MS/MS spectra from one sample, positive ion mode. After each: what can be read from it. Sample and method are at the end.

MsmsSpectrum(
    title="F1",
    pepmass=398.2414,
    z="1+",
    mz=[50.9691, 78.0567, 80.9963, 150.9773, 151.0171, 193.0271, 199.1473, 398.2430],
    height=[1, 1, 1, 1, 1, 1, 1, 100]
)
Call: Composition C21H33N3NaO3+; not identified further. Another ion of the same compound would help confirm this. RT 583 s. Collision energy 35.

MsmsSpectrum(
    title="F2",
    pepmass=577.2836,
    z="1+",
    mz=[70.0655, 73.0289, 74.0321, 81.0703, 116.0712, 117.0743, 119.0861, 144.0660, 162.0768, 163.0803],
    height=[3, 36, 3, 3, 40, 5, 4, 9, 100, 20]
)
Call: Small ions: 162.0768 C6H12NO4+, 144.0660 C6H10NO3+, 116.0712 C5H10NO2+, 73.0289 C3H5O2+. RT 583 s. Collision energy 35.

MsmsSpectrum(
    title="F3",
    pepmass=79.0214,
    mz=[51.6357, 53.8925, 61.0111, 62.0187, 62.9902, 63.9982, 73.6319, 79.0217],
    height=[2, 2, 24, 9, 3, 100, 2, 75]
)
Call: Dimethyl sulfoxide, C[S+](C)[O-]; C2H6OS, [M+H]+. No standard was run. Estimated probability 0.90. RT 585 s. Collision energy 35.
Structure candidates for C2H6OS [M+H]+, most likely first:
  Dimethyl sulfoxide, C[S+](C)[O-], p=0.90
  none of these, p=0.10
Peak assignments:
  79.0217 = C2H7OS+ (precursor)
  61.0111 = C2H5S+ loss of H2O

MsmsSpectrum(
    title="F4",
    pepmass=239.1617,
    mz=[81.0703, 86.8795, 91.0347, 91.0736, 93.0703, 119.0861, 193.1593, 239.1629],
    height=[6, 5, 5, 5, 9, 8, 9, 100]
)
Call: [M+Na]+ of C12H24O3; a weak lead is 3-hydroxylauric acid, CCCCCCCCCC(O)CC(=O)O or something close to it. The spectrum may be mixed. RT 585 s. Collision energy 35.

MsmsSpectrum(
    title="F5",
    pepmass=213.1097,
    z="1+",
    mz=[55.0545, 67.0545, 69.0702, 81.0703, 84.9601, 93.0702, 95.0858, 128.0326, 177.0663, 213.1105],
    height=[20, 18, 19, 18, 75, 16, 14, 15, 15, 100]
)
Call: Composition C9H18NaO4+; not identified further. Another ion of the same compound would help confirm this. RT 585 s. Collision energy 35.

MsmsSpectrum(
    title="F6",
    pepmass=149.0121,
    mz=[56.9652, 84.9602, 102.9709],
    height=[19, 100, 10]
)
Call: Likely calcium adduct ion: CaC3H9O4+. Estimated probability 0.96. RT 586 s. Collision energy 35.

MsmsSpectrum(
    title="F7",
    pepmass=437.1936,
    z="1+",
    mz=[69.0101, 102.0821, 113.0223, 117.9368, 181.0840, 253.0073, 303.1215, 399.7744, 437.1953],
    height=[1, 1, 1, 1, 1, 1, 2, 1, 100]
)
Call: Best ion formula, uncertain: C24H30NaO6+. A better scan would help confirm this. RT 586 s. Collision energy 35.

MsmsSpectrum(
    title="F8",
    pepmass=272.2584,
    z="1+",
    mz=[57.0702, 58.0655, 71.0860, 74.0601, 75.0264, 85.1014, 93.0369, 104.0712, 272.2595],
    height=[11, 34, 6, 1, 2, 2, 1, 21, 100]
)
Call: [M+H]+ of C16H33NO2; probably 2-(Dodecyldimethylammonio)acetate, CCCCCCCCCCCC[N+](C)(C)CC(=O)[O-] or a near isomer. Class: Carboxylic acids and derivatives. Estimated probability 0.82. RT 587 s. Collision energy 35.
Structure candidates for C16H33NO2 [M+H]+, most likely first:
  2-(Dodecyldimethylammonio)acetate, CCCCCCCCCCCC[N+](C)(C)CC(=O)[O-], p=0.82
  none of these, p=0.18
Peak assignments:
  272.2595 = C16H34NO2+ (precursor)
  104.0712 = C4H10NO2+ loss of C12H24
  85.1014 = C6H13+ loss of C10H21NO2
  71.0860 = C5H11+
  58.0655 = C3H8N+
  57.0702 = C4H9+

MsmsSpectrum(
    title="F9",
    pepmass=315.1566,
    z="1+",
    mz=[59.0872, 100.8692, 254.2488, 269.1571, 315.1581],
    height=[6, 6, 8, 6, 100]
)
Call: Composition C17H24NaO4+; not identified further. Another ion of the same compound would help confirm this. RT 587 s. Collision energy 35.

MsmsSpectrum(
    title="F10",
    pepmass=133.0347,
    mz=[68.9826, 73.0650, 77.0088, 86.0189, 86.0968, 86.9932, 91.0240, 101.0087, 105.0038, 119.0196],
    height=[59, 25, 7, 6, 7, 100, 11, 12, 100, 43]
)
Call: Likely magnesium adduct ion: MgC3H9O4+. Estimated probability 0.97. The spectrum may be mixed. RT 587 s. Collision energy 35.

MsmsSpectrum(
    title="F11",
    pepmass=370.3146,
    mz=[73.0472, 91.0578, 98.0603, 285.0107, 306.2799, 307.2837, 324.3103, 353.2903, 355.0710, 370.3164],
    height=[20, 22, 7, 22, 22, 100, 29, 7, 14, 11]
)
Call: Composition C21H41N2O3+; not identified further. The selected precursor is its M+1 isotope peak. RT 588 s. Collision energy 35.

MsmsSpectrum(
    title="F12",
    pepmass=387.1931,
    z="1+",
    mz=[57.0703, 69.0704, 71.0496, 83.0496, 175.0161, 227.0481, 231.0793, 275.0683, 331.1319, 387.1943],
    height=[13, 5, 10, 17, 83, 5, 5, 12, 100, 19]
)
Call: Best ion formula, uncertain: C21H27N2O5+. RT 588 s. Collision energy 35.

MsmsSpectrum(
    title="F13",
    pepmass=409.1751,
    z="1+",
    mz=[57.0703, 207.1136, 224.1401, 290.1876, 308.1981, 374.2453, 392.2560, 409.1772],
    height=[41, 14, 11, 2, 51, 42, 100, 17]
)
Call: Best ion formula, uncertain: C21H26N2NaO5+. Another ion of the same compound would help confirm this. Much of the strong signal is not assigned to this ion. The spectrum may be mixed. RT 589 s. Collision energy 35.

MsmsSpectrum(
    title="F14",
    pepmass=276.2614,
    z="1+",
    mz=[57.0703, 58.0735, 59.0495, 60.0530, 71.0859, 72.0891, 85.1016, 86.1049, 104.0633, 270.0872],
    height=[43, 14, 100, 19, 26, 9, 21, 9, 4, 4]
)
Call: Ion C16H35O3+, likely [M+H]+ of C16H34O3; structure open. The selected precursor is its M+1 isotope peak. Estimated probability 0.92. RT 589 s. Collision energy 35.

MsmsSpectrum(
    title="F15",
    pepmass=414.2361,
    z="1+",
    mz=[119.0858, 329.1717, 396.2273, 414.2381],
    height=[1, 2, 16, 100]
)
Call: Ion C21H33N3NaO4+, likely [M+Na]+ of C21H33N3O4; structure open. Another ion of the same compound would help confirm this. Estimated probability 0.70. RT 590 s. Collision energy 35.
Peak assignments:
  414.2381 = C21H33N3NaO4+ (precursor)
  396.2273 = C21H31N3NaO3+ loss of H2O
  329.1717 = C16H24N3NaO3+•
  119.0858 = C9H11+

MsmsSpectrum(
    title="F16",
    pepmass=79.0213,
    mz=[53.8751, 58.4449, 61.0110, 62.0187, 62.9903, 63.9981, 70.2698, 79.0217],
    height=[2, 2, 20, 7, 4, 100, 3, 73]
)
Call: Dimethyl sulfoxide, C[S+](C)[O-]; C2H6OS, [M+H]+. No standard was run. Estimated probability 0.90. RT 591 s. Collision energy 35.
Structure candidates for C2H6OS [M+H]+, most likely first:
  Dimethyl sulfoxide, C[S+](C)[O-], p=0.90
  none of these, p=0.10
Peak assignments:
  79.0217 = C2H7OS+ (precursor)
  61.0110 = C2H5S+ loss of H2O

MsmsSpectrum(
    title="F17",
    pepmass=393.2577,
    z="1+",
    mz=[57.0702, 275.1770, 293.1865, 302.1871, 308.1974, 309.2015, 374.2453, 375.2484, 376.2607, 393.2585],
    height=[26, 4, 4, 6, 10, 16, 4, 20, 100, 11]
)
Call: Best ion formula, uncertain: C21H34N3O4+. The selected precursor is its M+1 isotope peak. RT 592 s. Collision energy 35.

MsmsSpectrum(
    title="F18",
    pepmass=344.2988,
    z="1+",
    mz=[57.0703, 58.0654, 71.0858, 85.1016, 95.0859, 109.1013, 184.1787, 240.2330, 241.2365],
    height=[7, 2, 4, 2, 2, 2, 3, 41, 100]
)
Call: Composition C19H39N2O3+; not identified further. The selected precursor is its M+1 isotope peak. RT 592 s. Collision energy 35.

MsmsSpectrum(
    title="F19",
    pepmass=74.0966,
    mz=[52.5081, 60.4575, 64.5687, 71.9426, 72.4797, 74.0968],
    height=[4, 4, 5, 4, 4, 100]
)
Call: Composition C4H12N+; not identified further. May be an in-source fragment. RT 592 s. Collision energy 35.

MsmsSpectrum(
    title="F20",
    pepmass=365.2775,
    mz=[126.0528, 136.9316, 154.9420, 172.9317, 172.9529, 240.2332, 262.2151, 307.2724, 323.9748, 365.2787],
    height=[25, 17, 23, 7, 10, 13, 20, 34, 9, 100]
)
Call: [M+Na]+ of C19H38N2O3; probably Lauramidopropyl betaine, CCCCCCCCCCCC(=O)NCCC[N+](C)(C)CC(=O)[O-] or a near isomer. Estimated probability 0.89. RT 593 s. Collision energy 35.
Structure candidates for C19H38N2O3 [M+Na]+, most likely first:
  Lauramidopropyl betaine, CCCCCCCCCCCC(=O)NCCC[N+](C)(C)CC(=O)[O-], p=0.89
  none of these, p=0.11
Peak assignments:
  365.2787 = C19H38N2NaO3+ (precursor)
  307.2724 = C17H36N2NaO+ loss of C2H2O2
  262.2151 = C15H29NNaO+ loss of C4H9NO2
  240.2332 = C15H30NO+ loss of C4H8NNaO2
  126.0528 = C4H9NNaO2+

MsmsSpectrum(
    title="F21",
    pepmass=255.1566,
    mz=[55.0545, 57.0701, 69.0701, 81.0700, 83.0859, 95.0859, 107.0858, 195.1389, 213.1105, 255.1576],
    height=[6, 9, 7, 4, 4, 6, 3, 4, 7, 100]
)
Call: Best ion formula, uncertain: C12H24NaO4+. Another ion of the same compound would help confirm this. Estimated probability 0.82. RT 593 s. Collision energy 35.
Peak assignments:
  255.1576 = C12H24NaO4+ (precursor)
  213.1105 = C9H18NaO4+ loss of C3H6
  195.1389 = C12H19O2+ loss of H5NaO2
  107.0858 = C8H11+ loss of C4H13NaO4
  95.0859 = C7H11+ loss of C5H13NaO4
  83.0859 = C6H11+ loss of C6H13NaO4
  81.0700 = C6H9+ loss of C6H15NaO4
  69.0701 = C5H9+ loss of C7H15NaO4
  57.0701 = C4H9+ loss of C8H15NaO4
  55.0545 = C4H7+

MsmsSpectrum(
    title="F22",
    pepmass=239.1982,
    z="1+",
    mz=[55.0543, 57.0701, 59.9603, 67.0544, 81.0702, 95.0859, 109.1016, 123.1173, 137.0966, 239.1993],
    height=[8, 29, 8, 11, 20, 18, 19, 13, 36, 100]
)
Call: Small ions: 57.0701 C4H9+. RT 593 s. Collision energy 35.

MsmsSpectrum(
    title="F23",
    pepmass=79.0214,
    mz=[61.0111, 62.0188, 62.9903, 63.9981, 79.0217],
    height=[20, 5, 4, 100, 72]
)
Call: Dimethyl sulfoxide, C[S+](C)[O-]; C2H6OS, [M+H]+. No standard was run. Estimated probability 0.90. RT 596 s. Collision energy 35.
Structure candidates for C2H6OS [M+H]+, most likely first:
  Dimethyl sulfoxide, C[S+](C)[O-], p=0.90
  none of these, p=0.10
Peak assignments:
  79.0217 = C2H7OS+ (precursor)
  62.9903 = CH3OS+ loss of CH4
  61.0111 = C2H5S+ loss of H2O

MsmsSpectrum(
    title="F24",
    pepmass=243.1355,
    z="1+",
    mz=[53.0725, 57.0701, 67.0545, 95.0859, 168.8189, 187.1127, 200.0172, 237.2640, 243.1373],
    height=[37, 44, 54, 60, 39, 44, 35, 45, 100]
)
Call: Ion C14H20NaO2+, likely [M+Na]+ of C14H20O2; structure open. Another ion of the same compound would help confirm this. Estimated probability 0.87. RT 596 s. Collision energy 35.
Peak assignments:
  243.1373 = C14H20NaO2+ (precursor)
  187.1127 = C13H15O+ loss of CH5NaO
  95.0859 = C7H11+ loss of C7H9NaO2
  67.0545 = C5H7+ loss of C9H13NaO2
  57.0701 = C4H9+ loss of C10H11NaO2

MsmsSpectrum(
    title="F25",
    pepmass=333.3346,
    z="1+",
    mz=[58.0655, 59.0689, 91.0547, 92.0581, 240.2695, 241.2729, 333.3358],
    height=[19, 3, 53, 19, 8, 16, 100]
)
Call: [M]+ of C23H42N; probably Benzyl-dimethyl-tetradecylammonium, CCCCCCCCCCCCCC[N+](C)(C)Cc1ccccc1 or a near isomer. Class: Benzene and substituted derivatives. The selected precursor is its M+1 isotope peak. Estimated probability 0.87. RT 597 s. Collision energy 35.

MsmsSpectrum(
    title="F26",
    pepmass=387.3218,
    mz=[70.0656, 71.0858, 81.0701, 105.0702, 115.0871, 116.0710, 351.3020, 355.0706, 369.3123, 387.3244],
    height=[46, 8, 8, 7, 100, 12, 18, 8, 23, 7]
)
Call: [M+H]+ of C21H42N2O4; a weak lead is 3-hydroxyhexadecanoyl ornithine, CCCCCCCCCCCCCC(O)CC(=O)NC(CCCN)C(=O)O or something close to it. Estimated probability 0.54. RT 597 s. Collision energy 35.
Structure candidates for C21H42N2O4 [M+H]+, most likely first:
  3-hydroxyhexadecanoyl ornithine, CCCCCCCCCCCCCC(O)CC(=O)NC(CCCN)C(=O)O, p=0.54
  none of these, p=0.46
Peak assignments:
  387.3244 = C21H43N2O4+ (precursor)
  369.3123 = C21H41N2O3+ loss of H2O
  351.3020 = C21H39N2O2+ loss of 2 H2O
  116.0710 = C5H10NO2+
  115.0871 = C5H11N2O+
  105.0702 = C8H9+
  81.0701 = C6H9+
  71.0858 = C5H11+
  70.0656 = C4H8N+

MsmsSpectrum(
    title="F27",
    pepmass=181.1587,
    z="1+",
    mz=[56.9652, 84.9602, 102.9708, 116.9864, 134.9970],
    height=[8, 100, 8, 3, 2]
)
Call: Composition C12H21O+; not identified further. Another ion of the same compound would help confirm this. Much of the strong signal is not assigned to this ion. RT 597 s. Collision energy 35.

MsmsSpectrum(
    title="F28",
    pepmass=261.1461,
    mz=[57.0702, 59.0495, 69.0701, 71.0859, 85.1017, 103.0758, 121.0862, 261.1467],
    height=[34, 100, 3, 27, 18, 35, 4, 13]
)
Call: Ion C11H21N2O5+, likely [M+H]+ of C11H20N2O5; structure open. Estimated probability 0.85. The spectrum may be mixed. RT 598 s. Collision energy 35.
Structure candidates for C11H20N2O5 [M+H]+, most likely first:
  Isoleucylglutamate, CCC(C)C(N)C(=O)NC(CCC(=O)O)C(=O)O, p=0.15
  Leu-Glu, CC(C)CC(N)C(=O)NC(CCC(=O)O)C(=O)O, p=0.14
  none of these, p=0.71
Peak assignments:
  261.1467 = C11H21N2O5+ (precursor)
  103.0758 = C5H11O2+ loss of C6H10N2O3
  85.1017 = C6H13+ loss of C5H8N2O5
  71.0859 = C5H11+ loss of C6H10N2O5
  59.0495 = C3H7O+
  57.0702 = C4H9+

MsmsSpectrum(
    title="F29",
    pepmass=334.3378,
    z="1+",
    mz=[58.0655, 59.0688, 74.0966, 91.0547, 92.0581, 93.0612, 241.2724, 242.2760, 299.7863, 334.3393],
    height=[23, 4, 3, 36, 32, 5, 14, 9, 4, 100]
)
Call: Small ions: 91.0547 C7H7+, 74.0966 C4H12N+, 58.0655 C3H8N+. RT 598 s. Collision energy 35.

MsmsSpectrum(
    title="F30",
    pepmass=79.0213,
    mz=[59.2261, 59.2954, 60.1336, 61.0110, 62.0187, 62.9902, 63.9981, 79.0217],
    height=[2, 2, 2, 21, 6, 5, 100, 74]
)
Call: Dimethyl sulfoxide, C[S+](C)[O-]; C2H6OS, [M+H]+. No standard was run. Estimated probability 0.90. RT 601 s. Collision energy 35.
Structure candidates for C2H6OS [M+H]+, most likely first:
  Dimethyl sulfoxide, C[S+](C)[O-], p=0.90
  none of these, p=0.10
Peak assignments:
  79.0217 = C2H7OS+ (precursor)
  62.9902 = CH3OS+ loss of CH4
  61.0110 = C2H5S+ loss of H2O

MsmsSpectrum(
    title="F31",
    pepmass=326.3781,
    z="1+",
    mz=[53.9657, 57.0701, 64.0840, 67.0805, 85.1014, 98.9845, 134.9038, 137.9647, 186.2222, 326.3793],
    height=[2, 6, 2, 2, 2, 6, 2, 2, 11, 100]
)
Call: [M]+ of C22H48N; a weak lead is Didecyl-dimethylammonium, CCCCCCCCCC[N+](C)(C)CCCCCCCCCC or something close to it. A better scan would help confirm this. Estimated probability 0.57. RT 603 s. Collision energy 35.
Structure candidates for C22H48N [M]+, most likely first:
  Didecyl-dimethylammonium, CCCCCCCCCC[N+](C)(C)CCCCCCCCCC, p=0.43
  none of these, p=0.57
Peak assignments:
  326.3793 = C22H48N+ (precursor)
  186.2222 = C12H28N+ loss of C10H20
  85.1014 = C6H13+
  57.0701 = C4H9+

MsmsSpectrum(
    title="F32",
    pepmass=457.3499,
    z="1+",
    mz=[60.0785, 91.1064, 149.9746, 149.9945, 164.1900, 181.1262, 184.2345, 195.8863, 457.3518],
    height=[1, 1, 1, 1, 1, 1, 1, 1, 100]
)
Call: Composition C24H50NaO6+; not identified further. Another ion of the same compound would help confirm this. RT 604 s. Collision energy 35.

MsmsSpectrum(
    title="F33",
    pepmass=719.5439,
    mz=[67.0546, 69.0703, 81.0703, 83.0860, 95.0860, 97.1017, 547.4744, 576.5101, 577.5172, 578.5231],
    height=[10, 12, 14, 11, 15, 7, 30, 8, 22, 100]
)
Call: Small ions: 97.1017 C7H13+, 95.0860 C7H11+, 83.0860 C6H11+, 81.0703 C6H9+, 69.0703 C5H9+, 67.0546 C5H7+. RT 605 s. Collision energy 35.

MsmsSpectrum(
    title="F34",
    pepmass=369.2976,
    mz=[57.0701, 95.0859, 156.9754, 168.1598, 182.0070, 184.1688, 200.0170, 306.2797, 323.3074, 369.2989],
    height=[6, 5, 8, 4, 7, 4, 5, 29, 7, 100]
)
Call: Composition C20H42NaO4+; not identified further. Another ion of the same compound would help confirm this. The spectrum may be mixed. RT 605 s. Collision energy 35.

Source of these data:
Species: Vibrio cholerae
Acquired on: Thermo Fusion Orbitrap
Method: rp pos
Material: bacterial cells
Strain: N16961 background
Sample: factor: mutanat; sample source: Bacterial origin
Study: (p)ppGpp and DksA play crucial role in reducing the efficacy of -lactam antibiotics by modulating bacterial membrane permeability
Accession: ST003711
